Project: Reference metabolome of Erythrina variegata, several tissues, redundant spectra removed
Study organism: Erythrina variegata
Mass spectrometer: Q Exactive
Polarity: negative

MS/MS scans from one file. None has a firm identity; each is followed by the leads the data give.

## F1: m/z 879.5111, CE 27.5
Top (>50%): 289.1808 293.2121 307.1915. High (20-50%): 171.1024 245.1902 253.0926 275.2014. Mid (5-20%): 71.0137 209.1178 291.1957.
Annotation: Small ions: 71.0137 C3H3O2-. No confident formula. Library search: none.

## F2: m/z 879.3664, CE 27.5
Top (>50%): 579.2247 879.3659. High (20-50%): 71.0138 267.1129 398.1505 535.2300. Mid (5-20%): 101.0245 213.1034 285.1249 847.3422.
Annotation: Neutral losses: CH4O to 847.3422. Small ions: 101.0245 C4H5O3-, 71.0138 C3H3O2-. No confident formula. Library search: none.

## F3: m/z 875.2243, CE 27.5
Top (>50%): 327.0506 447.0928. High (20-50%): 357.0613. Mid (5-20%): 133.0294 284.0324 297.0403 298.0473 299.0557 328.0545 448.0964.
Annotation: Ion C40H43O22-, likely [M-H]- of C40H44O22; structure open. Estimated probability 0.81.
Assigned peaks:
m/z 447.0928 C21H19O11-
m/z 357.0613 C18H13O8-
m/z 327.0506 C17H11O7-
m/z 299.0557 C16H11O6-
m/z 297.0403 C16H9O6-
m/z 133.0294 C8H5O2-

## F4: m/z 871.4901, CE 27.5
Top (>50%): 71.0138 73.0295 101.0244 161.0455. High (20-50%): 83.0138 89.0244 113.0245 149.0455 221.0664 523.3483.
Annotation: Small ions: 113.0245 C5H5O3-, 101.0244 C4H5O3-, 89.0244 C3H5O3-, 83.0138 C4H3O2-, 73.0295 C3H5O2-, 71.0138 C3H3O2-. Commonly read as 113.0245 (hexuronic acid or hexose fragment), 89.0244 (lactate), though other structures fit. No confident formula. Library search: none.

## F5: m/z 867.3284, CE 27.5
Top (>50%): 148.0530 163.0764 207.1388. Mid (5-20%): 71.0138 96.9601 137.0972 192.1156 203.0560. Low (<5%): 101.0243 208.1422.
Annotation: Small ions: 137.0972 C9H13O-, 71.0138 C3H3O2-. No confident formula. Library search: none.

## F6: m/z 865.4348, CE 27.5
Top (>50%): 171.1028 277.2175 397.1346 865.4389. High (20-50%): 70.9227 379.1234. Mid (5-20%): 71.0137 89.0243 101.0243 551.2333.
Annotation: Small ions: 171.1028 C9H15O3-, 101.0243 C4H5O3-, 89.0243 C3H5O3-, 71.0137 C3H3O2-. Commonly read as 89.0243 (lactate), though other structures fit. No confident formula. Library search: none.

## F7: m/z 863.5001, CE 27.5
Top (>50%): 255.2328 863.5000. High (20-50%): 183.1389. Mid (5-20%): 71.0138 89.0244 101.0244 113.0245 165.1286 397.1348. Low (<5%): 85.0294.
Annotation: Ion C43H75O17-, likely [M-H]- of C43H76O17; structure open. Estimated probability 0.74.
Assigned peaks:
m/z 863.5000 C43H75O17- (precursor)
m/z 397.1348 C15H25O12-
m/z 255.2328 C16H31O2-
m/z 183.1389 C11H19O2-
m/z 165.1286 C11H17O-
m/z 113.0245 C5H5O3-
m/z 101.0244 C4H5O3-
m/z 89.0244 C3H5O3-
m/z 85.0294 C4H5O2-
m/z 71.0138 C3H3O2-

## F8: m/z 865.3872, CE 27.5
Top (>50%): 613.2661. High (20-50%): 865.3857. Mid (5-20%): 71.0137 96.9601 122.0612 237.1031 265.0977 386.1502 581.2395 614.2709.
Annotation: Small ions: 122.0612 C7H8NO-, 71.0137 C3H3O2-. No confident formula. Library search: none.

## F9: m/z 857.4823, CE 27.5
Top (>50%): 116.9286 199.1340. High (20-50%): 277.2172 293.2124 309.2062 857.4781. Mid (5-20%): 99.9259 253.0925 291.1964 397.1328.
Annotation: No confident formula. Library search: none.

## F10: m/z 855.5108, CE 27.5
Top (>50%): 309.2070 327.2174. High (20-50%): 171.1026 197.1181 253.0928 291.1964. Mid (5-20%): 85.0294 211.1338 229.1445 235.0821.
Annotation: Small ions: 85.0294 C4H5O2-. No confident formula. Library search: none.

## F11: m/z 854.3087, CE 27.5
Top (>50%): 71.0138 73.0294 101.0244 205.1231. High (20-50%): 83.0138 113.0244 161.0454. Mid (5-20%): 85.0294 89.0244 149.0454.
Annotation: Small ions: 113.0244 C5H5O3-, 101.0244 C4H5O3-, 89.0244 C3H5O3-, 85.0294 C4H5O2-, 83.0138 C4H3O2-, 73.0294 C3H5O2-, 71.0138 C3H3O2-. Commonly read as 113.0244 (hexuronic acid or hexose fragment), though other structures fit. No confident formula. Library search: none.

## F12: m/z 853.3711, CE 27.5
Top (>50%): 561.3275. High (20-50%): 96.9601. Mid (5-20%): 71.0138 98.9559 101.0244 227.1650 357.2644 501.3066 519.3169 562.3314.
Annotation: Tentative composition C38H61O21-. Estimated probability 0.51.
Assigned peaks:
m/z 561.3275 C28H49O11-
m/z 519.3169 C26H47O10-
m/z 501.3066 C26H45O9-
m/z 357.2644 C20H37O5-
m/z 227.1650 C13H23O3-
m/z 101.0244 C4H5O3-
m/z 71.0138 C3H3O2-

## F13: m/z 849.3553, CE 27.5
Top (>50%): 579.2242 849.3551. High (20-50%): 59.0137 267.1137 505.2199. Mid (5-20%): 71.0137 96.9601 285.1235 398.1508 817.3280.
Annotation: Neutral losses: CH4O to 817.3280. Small ions: 71.0137 C3H3O2-, 59.0137 C2H3O2-. No confident formula. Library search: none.

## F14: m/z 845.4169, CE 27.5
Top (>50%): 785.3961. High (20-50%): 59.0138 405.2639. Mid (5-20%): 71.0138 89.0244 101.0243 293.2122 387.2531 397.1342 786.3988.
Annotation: Neutral losses: C2H4O2 to 785.3961. Small ions: 101.0243 C4H5O3-, 89.0244 C3H5O3-, 71.0138 C3H3O2-, 59.0138 C2H3O2-. No confident formula. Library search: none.

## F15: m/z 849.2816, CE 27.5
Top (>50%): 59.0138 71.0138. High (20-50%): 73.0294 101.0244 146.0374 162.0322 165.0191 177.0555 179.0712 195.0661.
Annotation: Small ions: 101.0244 C4H5O3-, 73.0294 C3H5O2-, 71.0138 C3H3O2-, 59.0138 C2H3O2-. No confident formula. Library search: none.

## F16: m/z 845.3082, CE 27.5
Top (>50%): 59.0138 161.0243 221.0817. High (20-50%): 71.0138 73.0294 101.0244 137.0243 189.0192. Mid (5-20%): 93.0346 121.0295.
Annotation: Small ions: 101.0244 C4H5O3-, 93.0346 C6H5O-, 73.0294 C3H5O2-, 71.0138 C3H3O2-, 59.0138 C2H3O2-. Commonly read as 93.0346 (phenolate), though other structures fit. No confident formula. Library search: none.

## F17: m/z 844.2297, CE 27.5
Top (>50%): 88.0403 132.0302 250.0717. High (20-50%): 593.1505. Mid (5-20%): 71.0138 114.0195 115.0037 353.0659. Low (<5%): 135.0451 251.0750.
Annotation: Small ions: 115.0037 C4H3O4-, 114.0195 C4H4NO3-, 88.0403 C3H6NO2-, 71.0138 C3H3O2-. No confident formula. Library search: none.

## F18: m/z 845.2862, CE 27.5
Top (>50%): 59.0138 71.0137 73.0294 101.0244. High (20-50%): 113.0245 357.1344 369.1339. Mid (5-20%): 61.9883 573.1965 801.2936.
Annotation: Small ions: 113.0245 C5H5O3-, 101.0244 C4H5O3-, 73.0294 C3H5O2-, 71.0137 C3H3O2-, 59.0138 C2H3O2-. Commonly read as 113.0245 (hexuronic acid or hexose fragment), though other structures fit. No confident formula. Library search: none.

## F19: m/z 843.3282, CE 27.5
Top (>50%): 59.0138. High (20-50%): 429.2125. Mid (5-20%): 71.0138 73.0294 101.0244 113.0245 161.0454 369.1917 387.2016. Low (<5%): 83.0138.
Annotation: Tentative composition C39H55O20-. Estimated probability 0.81.
Assigned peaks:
m/z 429.2125 C21H33O9-
m/z 387.2016 C19H31O8-
m/z 369.1917 C19H29O7-
m/z 161.0454 C6H9O5-
m/z 113.0245 C5H5O3-
m/z 101.0244 C4H5O3-
m/z 73.0294 C3H5O2-
m/z 71.0138 C3H3O2-
m/z 59.0138 C2H3O2-

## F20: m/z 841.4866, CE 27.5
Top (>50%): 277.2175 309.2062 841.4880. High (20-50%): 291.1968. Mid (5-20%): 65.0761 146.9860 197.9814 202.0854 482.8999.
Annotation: [M-H]- of C44H75O13P; a weak lead is CCC=CCC=CCC=CCCCCCCCC(=O)OCC(COP(=O)(O)OCC(O)CO)OC(=O)CCCC=CCC1C(O)CC(O)C1C=CC(O)CCCCC or something close to it. Estimated probability 0.51.
Chance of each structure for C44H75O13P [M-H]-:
CCC=CCC=CCC=CCCCCCCCC(=O)OCC(COP(=O)(O)OCC(O)CO)OC(=O)CCCC=CCC1C(O)CC(O)C1C=CC(O)CCCCC: 26%
CCC=CCC=CCC=CCCCCCCCC(=O)OC(COC(=O)CCCC=CCC1C(O)CC(O)C1C=CC(O)CCCCC)COP(=O)(O)OCC(O)CO: 16%
something else: 58%
Assigned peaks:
m/z 841.4880 C44H74O13P- (precursor)
m/z 291.1968 C18H27O3-
m/z 277.2175 C18H29O2-
m/z 146.9860 C4H4O4P-

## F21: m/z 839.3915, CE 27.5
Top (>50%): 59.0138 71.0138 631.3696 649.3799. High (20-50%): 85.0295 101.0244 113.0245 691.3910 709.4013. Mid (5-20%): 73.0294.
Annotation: Tentative composition C38H63O20-. Estimated probability 0.73.
Assigned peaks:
m/z 709.4013 C34H61O15-
m/z 691.3910 C34H59O14-
m/z 649.3799 C32H57O13-
m/z 631.3696 C32H55O12-
m/z 113.0245 C5H5O3-
m/z 101.0244 C4H5O3-
m/z 85.0295 C4H5O2-
m/z 73.0294 C3H5O2-
m/z 71.0138 C3H3O2-
m/z 59.0138 C2H3O2-

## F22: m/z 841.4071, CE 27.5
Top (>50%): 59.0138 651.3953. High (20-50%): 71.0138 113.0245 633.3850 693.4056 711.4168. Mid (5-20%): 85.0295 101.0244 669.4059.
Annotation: Tentative composition C38H65O20-. Estimated probability 0.81.
Assigned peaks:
m/z 711.4168 C34H63O15-
m/z 693.4056 C34H61O14-
m/z 669.4059 C32H61O14-
m/z 651.3953 C32H59O13-
m/z 633.3850 C32H57O12-
m/z 113.0245 C5H5O3-
m/z 101.0244 C4H5O3-
m/z 85.0295 C4H5O2-
m/z 71.0138 C3H3O2-
m/z 59.0138 C2H3O2-

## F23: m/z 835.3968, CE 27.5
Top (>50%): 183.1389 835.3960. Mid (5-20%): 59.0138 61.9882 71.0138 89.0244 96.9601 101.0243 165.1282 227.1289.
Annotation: Ion C39H63O19-, likely [M-H]- of C39H64O19; structure open. Estimated probability 0.81.
Assigned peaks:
m/z 835.3960 C39H63O19- (precursor)
m/z 227.1289 C12H19O4-
m/z 183.1389 C11H19O2-
m/z 165.1282 C11H17O-
m/z 101.0243 C4H5O3-
m/z 89.0244 C3H5O3-
m/z 71.0138 C3H3O2-
m/z 59.0138 C2H3O2-

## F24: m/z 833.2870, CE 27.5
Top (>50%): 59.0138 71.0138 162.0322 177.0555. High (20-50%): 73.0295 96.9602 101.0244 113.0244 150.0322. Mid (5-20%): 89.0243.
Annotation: Small ions: 113.0244 C5H5O3-, 101.0244 C4H5O3-, 89.0243 C3H5O3-, 73.0295 C3H5O2-, 71.0138 C3H3O2-, 59.0138 C2H3O2-. Commonly read as 113.0244 (hexuronic acid or hexose fragment), 89.0243 (lactate), though other structures fit. No confident formula. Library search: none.

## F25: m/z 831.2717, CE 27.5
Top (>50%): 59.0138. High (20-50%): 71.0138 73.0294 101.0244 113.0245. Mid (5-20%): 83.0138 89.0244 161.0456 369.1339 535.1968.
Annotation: Small ions: 113.0245 C5H5O3-, 101.0244 C4H5O3-, 89.0244 C3H5O3-, 83.0138 C4H3O2-, 73.0294 C3H5O2-, 71.0138 C3H3O2-, 59.0138 C2H3O2-. Commonly read as 113.0245 (hexuronic acid or hexose fragment), 89.0244 (lactate), though other structures fit. No confident formula. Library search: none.

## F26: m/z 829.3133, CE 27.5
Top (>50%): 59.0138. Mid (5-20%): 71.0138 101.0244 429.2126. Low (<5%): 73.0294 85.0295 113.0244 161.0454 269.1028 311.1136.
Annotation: Tentative composition C38H53O20-. Estimated probability 0.64.
Assigned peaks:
m/z 429.2126 C21H33O9-
m/z 311.1136 C15H19O7-
m/z 269.1028 C13H17O6-
m/z 101.0244 C4H5O3-
m/z 71.0138 C3H3O2-
m/z 59.0138 C2H3O2-

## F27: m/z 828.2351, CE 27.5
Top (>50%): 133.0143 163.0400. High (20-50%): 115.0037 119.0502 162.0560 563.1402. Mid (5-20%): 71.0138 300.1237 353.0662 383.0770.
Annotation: Small ions: 115.0037 C4H3O4-, 71.0138 C3H3O2-. No confident formula. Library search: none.

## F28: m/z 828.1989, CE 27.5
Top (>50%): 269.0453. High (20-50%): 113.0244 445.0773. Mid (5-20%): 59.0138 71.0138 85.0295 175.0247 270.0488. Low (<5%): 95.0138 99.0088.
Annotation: Tentative composition C38H38NO20-. Estimated probability 0.83.
Assigned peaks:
m/z 445.0773 C21H17O11-
m/z 269.0453 C15H9O5-
m/z 175.0247 C6H7O6-
m/z 113.0244 C5H5O3-
m/z 99.0088 C4H3O3-
m/z 95.0138 C5H3O2-
m/z 85.0295 C4H5O2-
m/z 71.0138 C3H3O2-
m/z 59.0138 C2H3O2-

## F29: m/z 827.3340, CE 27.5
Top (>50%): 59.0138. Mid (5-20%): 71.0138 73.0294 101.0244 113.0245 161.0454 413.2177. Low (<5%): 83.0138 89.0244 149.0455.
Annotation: Ion C39H55O19-, likely [M+HCOO]- of C38H54O17; structure open. Estimated probability 0.72.
Assigned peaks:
m/z 413.2177 C21H33O8-
m/z 161.0454 C6H9O5-
m/z 113.0245 C5H5O3-
m/z 101.0244 C4H5O3-
m/z 89.0244 C3H5O3-
m/z 83.0138 C4H3O2-
m/z 73.0294 C3H5O2-
m/z 71.0138 C3H3O2-
m/z 59.0138 C2H3O2-

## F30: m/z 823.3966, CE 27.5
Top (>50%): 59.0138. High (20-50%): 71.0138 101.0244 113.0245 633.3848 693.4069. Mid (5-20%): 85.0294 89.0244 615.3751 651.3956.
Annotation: Tentative composition C38H63O19-. Estimated probability 0.56.
Assigned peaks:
m/z 693.4069 C34H61O14-
m/z 651.3956 C32H59O13-
m/z 633.3848 C32H57O12-
m/z 615.3751 C32H55O11-
m/z 113.0245 C5H5O3-
m/z 101.0244 C4H5O3-
m/z 89.0244 C3H5O3-
m/z 85.0294 C4H5O2-
m/z 71.0138 C3H3O2-
m/z 59.0138 C2H3O2-

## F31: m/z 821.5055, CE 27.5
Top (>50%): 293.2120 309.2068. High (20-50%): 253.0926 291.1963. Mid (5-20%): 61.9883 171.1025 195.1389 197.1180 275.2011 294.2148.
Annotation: No confident formula. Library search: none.

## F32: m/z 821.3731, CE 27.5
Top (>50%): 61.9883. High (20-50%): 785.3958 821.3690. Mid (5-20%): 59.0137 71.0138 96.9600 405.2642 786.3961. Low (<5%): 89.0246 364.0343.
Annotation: Neutral losses: HCl to 785.3958. Small ions: 71.0138 C3H3O2-, 59.0137 C2H3O2-. No confident formula. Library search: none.

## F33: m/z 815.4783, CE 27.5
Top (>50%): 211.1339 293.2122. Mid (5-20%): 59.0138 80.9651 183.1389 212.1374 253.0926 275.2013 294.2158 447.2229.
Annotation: Tentative composition C42H71O15-. Estimated probability 0.64.
Assigned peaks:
m/z 447.2229 C21H35O10-
m/z 293.2122 C18H29O3-
m/z 275.2013 C18H27O2-
m/z 253.0926 C9H17O8-
m/z 211.1339 C12H19O3-
m/z 183.1389 C11H19O2-
m/z 59.0138 C2H3O2-

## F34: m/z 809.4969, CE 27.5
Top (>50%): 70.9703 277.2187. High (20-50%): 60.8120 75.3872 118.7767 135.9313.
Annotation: Tentative composition C44H74O11P-.
